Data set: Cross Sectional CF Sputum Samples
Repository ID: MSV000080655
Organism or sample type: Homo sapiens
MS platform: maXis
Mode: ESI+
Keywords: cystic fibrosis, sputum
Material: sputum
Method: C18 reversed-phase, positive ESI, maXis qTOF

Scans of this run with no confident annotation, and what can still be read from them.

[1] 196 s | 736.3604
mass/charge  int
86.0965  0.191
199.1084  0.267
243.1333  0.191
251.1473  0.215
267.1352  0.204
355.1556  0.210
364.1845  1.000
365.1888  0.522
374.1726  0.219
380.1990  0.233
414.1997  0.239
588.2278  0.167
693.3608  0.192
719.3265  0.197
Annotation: Fragments with one fitting formula: 86.0965 C5H12N+.

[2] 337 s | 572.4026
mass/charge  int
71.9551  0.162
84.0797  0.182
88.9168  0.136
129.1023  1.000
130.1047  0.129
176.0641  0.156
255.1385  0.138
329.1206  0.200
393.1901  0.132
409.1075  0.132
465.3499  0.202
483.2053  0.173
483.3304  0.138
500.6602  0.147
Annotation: Fragments with one fitting formula: 84.0797 C5H10N+.

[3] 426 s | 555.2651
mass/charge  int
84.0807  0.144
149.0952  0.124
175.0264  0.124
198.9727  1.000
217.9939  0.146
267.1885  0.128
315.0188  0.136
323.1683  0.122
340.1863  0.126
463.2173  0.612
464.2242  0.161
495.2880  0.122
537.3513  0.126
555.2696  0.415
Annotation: Fragments with one fitting formula: 84.0807 C5H10N+.

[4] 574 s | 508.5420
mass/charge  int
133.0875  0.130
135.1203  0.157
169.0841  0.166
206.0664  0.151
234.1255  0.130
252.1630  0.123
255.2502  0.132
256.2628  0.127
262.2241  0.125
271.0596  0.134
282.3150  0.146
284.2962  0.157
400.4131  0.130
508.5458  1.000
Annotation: Best ion formula, uncertain: C34H70NO+. A better scan would help confirm this.

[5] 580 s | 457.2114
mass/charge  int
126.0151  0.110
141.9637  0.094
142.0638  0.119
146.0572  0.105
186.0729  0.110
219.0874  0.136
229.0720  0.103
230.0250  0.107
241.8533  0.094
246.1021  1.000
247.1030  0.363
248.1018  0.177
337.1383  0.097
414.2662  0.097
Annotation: Candidate ion formulas, none certain: C20H33N4O6S+ (score 0.25, explains 79%).

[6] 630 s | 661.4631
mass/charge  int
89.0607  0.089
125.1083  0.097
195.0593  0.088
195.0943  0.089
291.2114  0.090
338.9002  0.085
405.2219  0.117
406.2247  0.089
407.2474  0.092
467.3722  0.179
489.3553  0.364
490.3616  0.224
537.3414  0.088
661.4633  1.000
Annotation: Fragments with one fitting formula: 125.1083 C7H13N2+, 89.0607 C4H9O2+.
